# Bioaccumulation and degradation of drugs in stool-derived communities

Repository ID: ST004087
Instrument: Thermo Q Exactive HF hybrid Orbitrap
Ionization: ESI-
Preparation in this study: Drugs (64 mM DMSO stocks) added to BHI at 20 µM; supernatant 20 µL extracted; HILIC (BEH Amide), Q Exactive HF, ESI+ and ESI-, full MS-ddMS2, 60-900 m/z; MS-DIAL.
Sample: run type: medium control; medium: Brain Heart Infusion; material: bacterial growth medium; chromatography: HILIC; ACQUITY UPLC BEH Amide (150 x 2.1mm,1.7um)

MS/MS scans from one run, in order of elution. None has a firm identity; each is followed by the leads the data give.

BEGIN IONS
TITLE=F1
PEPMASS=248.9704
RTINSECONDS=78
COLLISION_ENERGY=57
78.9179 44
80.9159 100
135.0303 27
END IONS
Reads as inorganic or metal-containing ion. Estimated probability 0.65.

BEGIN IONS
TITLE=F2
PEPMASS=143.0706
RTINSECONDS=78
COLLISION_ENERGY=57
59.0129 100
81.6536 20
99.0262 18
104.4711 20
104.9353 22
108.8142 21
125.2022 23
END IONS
C7H11O3-; most likely C7H12O3 as [M-H]-. No structure assigned. Some main peaks are unassigned, so the spectrum may be mixed.

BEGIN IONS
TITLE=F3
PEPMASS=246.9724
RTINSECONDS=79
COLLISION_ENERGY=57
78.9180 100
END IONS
Best ion formula, uncertain: C7H8BrN2O3-. Estimated probability 0.64.
Peaks:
  78.9180 Br- loss of C7H8N2O3
Structure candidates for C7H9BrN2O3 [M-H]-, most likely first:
  11% 5-bromo-5-propan-2-yl-1,3-diazinane-2,4,6-trione, CC(C)C1(Br)C(=O)NC(=O)NC1=O
  4% NC1(C(=O)O)CCC2C(Br)=NOC21
  85% other
